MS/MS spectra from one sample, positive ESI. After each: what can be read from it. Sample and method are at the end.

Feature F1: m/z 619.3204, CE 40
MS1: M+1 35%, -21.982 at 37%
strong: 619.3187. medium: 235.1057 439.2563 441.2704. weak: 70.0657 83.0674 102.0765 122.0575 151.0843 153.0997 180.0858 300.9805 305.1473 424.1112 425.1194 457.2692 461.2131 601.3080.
Mass differences fit C6H10O5 to 457.2692, C6H12O6 to 439.2563. Small ions: 70.0657 C4H8N+. Often a marker: 70.0657 (proline immonium); isomers are possible. It comes off at 5.7 min.

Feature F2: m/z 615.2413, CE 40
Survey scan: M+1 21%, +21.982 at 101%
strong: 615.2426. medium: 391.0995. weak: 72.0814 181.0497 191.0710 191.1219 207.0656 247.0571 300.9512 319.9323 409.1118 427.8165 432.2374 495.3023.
Tentative composition C32H39O12+. Another ion of the same compound would help confirm this. It comes off at 5.7 min.

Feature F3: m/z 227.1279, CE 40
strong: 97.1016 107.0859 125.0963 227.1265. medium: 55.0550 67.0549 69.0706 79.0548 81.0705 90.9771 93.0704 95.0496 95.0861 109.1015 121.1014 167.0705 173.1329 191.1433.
Ranked ion formulas (unconfirmed): C12H19O4+, score 0.76. If right, neutral C12H18O4, [M+H]+. Mass differences fit C5H8O4 to 95.0861, C6H10O4 to 81.0705. Small ions: 125.0963 C8H13O+, 121.1014 C9H13+, 107.0859 C8H11+, 97.1016 C7H13+, 93.0704 C7H9+, 81.0705 C6H9+, 79.0548 C6H7+, 55.0550 C4H7+. The spectrum may be mixed. It comes off at 5.7 min.

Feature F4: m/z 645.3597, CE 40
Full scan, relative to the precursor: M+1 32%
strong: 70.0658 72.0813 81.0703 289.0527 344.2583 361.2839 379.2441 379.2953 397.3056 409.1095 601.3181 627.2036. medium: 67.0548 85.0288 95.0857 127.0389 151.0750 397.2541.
Ranked ion formulas (unconfirmed): C31H53N2O12+, score 0.10. Small ions: 95.0857 C7H11+, 85.0288 C4H5O2+, 81.0703 C6H9+, 72.0813 C4H10N+, 70.0658 C4H8N+, 67.0548 C5H7+. Often a marker: 70.0658 (proline immonium); isomers are possible. It comes off at 5.7 min.

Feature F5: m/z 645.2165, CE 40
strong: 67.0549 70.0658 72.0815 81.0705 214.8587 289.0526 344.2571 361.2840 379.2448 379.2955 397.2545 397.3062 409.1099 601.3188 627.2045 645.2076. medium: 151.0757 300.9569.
Small ions: 81.0705 C6H9+, 72.0815 C4H10N+, 70.0658 C4H8N+, 67.0549 C5H7+. Often a marker: 70.0658 (proline immonium); isomers are possible. The spectrum may be mixed. It comes off at 5.8 min.

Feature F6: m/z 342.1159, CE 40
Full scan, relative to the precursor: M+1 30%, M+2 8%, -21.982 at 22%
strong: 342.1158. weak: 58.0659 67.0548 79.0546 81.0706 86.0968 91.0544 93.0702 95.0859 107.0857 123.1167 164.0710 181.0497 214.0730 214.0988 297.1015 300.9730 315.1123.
C13H21NNaO8+; most likely C13H21NO8 as [M+Na]+. No structure assigned. Another ion of the same compound would help confirm this. Confidence 0.85. It comes off at 5.8 min.

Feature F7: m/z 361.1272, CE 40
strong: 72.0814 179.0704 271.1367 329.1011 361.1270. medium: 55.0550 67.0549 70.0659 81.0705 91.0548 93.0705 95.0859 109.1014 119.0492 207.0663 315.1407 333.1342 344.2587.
Mass differences fit CH4O to 329.1011. Small ions: 95.0859 C7H11+, 93.0705 C7H9+, 91.0548 C7H7+, 81.0705 C6H9+, 72.0814 C4H10N+, 70.0659 C4H8N+, 67.0549 C5H7+, 55.0550 C4H7+. Often a marker: 91.0548 (benzyl or tropylium), 70.0659 (proline immonium); isomers are possible. The spectrum may be mixed. It comes off at 5.8 min.

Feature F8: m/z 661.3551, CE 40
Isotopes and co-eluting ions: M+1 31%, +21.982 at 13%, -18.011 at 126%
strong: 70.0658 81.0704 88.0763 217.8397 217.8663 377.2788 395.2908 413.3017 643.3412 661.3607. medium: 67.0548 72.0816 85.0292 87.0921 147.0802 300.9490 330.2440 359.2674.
Ranked ion formulas (unconfirmed): C31H53N2O13+, score 0.20. Small ions: 88.0763 C4H10NO+, 87.0921 C4H11N2+, 85.0292 C4H5O2+, 81.0704 C6H9+, 72.0816 C4H10N+, 70.0658 C4H8N+, 67.0548 C5H7+. Often a marker: 70.0658 (proline immonium); isomers are possible. It comes off at 5.7 min.

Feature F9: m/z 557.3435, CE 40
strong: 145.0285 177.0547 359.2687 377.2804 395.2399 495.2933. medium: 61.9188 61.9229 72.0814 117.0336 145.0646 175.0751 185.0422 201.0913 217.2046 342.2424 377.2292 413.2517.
Small ions: 72.0814 C4H10N+. The spectrum may be mixed. It comes off at 5.7 min.

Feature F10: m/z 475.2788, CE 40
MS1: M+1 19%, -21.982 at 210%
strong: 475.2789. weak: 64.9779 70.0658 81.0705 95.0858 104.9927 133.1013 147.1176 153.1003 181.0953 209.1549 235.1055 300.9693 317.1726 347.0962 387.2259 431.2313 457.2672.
Ranked ion formulas (unconfirmed): C24H40N2NaO6+, score 0.35. Small ions: 147.1176 C11H15+, 133.1013 C10H13+, 95.0858 C7H11+, 81.0705 C6H9+, 70.0658 C4H8N+. Often a marker: 70.0658 (proline immonium); isomers are possible. It comes off at 5.8 min.

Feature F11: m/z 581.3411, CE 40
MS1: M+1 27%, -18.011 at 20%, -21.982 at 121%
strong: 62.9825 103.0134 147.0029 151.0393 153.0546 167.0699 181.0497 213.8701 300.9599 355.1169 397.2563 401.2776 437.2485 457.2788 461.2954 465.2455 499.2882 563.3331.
Mass differences fit H2O to 563.3331, C6H12O6 to 401.2776. It comes off at 5.7 min.

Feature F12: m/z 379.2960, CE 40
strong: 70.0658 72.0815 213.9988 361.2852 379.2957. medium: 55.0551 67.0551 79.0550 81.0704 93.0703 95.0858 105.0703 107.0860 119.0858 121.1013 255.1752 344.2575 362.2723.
C22H39N2O3+; most likely C22H38N2O3 as [M+H]+. No structure assigned. Confidence 0.77. The spectrum may be mixed. It comes off at 5.8 min.

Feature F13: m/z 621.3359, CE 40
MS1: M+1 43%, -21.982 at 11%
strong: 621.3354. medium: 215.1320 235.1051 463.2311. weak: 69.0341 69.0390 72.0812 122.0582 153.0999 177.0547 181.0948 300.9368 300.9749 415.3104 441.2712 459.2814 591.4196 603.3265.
Mass differences fit H2O to 603.3265. Small ions: 72.0812 C4H10N+, 69.0341 C4H5O+. It comes off at 5.8 min.

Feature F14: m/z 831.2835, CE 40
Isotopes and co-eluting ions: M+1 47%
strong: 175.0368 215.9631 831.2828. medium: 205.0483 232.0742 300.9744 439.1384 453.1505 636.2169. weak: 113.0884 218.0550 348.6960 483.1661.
C42H48NaO16+; most likely C42H48O16 as [M+Na]+. No structure assigned. Confidence 0.80. It comes off at 5.7 min.
Structure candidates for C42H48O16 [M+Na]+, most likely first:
  COc1cc(C(=O)C(CO)Oc2c(OC)cc(C3OCC4C(c5cc(OC)c(OC(CO)C(O)c6ccc(O)c(OC)c6)c(OC)c5)OCC34)cc2OC)ccc1O (in silico) 0.07
  COc1cc(C(=O)C(CO)Oc2ccc(C(O)C(CO)Oc3c(OC)cc(C4OCC5C(c6cc(OC)c(O)c(OC)c6)OCC45)cc3OC)cc2OC)ccc1O (in silico) 0.03
  COc1cc(C(=O)C(CO)Oc2c(OC)cc(C3OCC4C(c5cc(OC)c(OC(CO)C(O)c6cccc(O)c6OC)c(OC)c5)OCC34)cc2OC)ccc1O (in silico) 0.03
  not listed 0.87

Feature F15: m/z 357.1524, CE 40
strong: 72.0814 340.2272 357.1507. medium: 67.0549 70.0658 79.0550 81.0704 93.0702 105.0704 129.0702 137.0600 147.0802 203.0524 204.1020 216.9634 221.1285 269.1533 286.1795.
Small ions: 129.0702 C10H9+, 105.0704 C8H9+, 93.0702 C7H9+, 81.0704 C6H9+, 79.0550 C6H7+, 72.0814 C4H10N+, 70.0658 C4H8N+, 67.0549 C5H7+. Often a marker: 70.0658 (proline immonium); isomers are possible. The spectrum may be mixed. It comes off at 5.8 min.

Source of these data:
Source: Triticum aestivum
Acquired on: Thermo Q Exactive HF-X Orbitrap
Run details: method: positive polarity, C18; material: grain; extract: 80% methanol; strain: Zhoumai 22; cultivar: ZM22; chromatography: Reversed phase; Thermo Hypersil GOLD C18 (100 x 2.1mm, 1.9um)
Study: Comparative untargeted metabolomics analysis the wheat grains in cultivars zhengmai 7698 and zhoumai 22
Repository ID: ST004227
